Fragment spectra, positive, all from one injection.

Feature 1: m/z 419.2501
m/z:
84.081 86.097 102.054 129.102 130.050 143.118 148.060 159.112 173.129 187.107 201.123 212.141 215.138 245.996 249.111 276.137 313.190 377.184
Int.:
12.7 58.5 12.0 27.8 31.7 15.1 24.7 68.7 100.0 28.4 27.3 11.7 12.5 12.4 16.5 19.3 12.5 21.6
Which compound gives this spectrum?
Ion C18H35N4O7+, likely [M+H]+ of C18H34N4O7; structure open. A better scan would help confirm this. Estimated probability 0.93. It comes off at 3.3 min.
Annotated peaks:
- 212.141 C10H18N3O2+
- 201.123 C9H17N2O3+
- 173.129 C8H17N2O2+
- 159.112 C7H15N2O2+
- 143.118 C7H15N2O+
- 130.050 C5H8NO3+
- 129.102 C6H13N2O+
- 102.054 C4H8NO2+
- 86.097 C5H12N+
- 84.081 C5H10N+

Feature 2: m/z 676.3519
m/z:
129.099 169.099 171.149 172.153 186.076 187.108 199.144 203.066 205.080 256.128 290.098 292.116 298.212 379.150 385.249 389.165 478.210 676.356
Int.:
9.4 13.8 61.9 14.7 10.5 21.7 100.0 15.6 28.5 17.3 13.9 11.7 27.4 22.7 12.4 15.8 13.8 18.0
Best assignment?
Formula: undetermined. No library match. It comes off at 3.3 min.

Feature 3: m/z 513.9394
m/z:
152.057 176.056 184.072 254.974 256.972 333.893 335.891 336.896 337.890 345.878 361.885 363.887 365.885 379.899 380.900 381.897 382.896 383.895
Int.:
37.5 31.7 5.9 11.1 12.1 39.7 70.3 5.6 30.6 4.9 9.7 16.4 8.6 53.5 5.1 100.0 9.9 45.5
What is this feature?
Likely inorganic or metal-containing ion. Estimated probability 0.80. It comes off at 3.5 min.

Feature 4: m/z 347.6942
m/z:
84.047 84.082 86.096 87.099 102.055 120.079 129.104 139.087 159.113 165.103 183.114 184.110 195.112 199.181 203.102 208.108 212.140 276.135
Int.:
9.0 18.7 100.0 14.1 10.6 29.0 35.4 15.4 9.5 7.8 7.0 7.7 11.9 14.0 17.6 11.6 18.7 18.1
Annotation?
By mass alone: 139.087 C7H11N2O+, 102.055 C4H8NO2+, 86.096 C5H12N+. Formula: undetermined. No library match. It comes off at 3.3 min.

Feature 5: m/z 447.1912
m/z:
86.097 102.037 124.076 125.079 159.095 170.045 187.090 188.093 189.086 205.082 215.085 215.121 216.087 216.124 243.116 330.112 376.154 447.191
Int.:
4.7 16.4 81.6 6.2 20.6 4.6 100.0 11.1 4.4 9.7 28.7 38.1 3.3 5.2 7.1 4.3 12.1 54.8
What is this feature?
Tentative composition C18H31N4O7S+. Another ion of the same compound would help confirm this. Estimated probability 0.67. It comes off at 3.3 min.
Annotated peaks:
- 447.191 C18H31N4O7S+ precursor
- 376.154 C15H26N3O6S+
- 330.112 C13H20N3O5S+
- 243.116 C11H19N2O2S+
- 215.121 C10H19N2OS+
- 205.082 C7H13N2O5+
- 189.086 C7H13N2O4+
- 187.090 C8H15N2OS+
- 170.045 C7H8NO4+
- 159.095 C7H15N2S+
- 124.076 C7H10NO+
- 102.037 C4H8NS+
- 86.097 C5H12N+

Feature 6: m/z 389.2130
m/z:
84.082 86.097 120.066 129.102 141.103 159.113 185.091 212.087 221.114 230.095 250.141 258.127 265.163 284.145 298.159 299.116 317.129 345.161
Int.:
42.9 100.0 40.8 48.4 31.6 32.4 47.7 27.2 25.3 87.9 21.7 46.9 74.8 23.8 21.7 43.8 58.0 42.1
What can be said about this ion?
By mass alone: 159.113 C7H15N2O2+, 141.103 C7H13N2O+, 129.102 C6H13N2O+, 120.066 C4H10NO3+. Formula: undetermined. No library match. It comes off at 3.4 min.

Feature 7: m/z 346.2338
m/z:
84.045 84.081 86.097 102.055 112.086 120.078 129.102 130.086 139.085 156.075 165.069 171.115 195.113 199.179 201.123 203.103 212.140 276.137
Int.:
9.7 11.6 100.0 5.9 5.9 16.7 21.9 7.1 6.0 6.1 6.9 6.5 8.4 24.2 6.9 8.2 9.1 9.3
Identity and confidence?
By mass alone: 102.055 C4H8NO2+, 86.097 C5H12N+, 84.081 C5H10N+, 84.045 C4H6NO+. Formula: undetermined. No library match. It comes off at 3.3 min.

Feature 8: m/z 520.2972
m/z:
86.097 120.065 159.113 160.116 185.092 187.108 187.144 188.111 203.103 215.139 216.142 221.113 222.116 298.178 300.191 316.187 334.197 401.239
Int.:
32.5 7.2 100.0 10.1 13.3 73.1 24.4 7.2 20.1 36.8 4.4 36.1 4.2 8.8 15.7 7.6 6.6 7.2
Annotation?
By mass alone: 159.113 C7H15N2O2+, 86.097 C5H12N+. Tentative formulas, best first: C22H42N5O9+ 0.17. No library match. It comes off at 3.4 min.

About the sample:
Sample origin: Asparagopsis taxiformis
Mass spectrometer: maXis
Preparation in this study: 50% methanol/water extracts of dried seaweed; LC-MS/MS on a Bruker maXis qTOF.
Extract: 50% methanol/water
Material: seaweed thallus
Data set: Macroalgae samples from Kona, HI
Tags: seaweed, macroalgae
Accession: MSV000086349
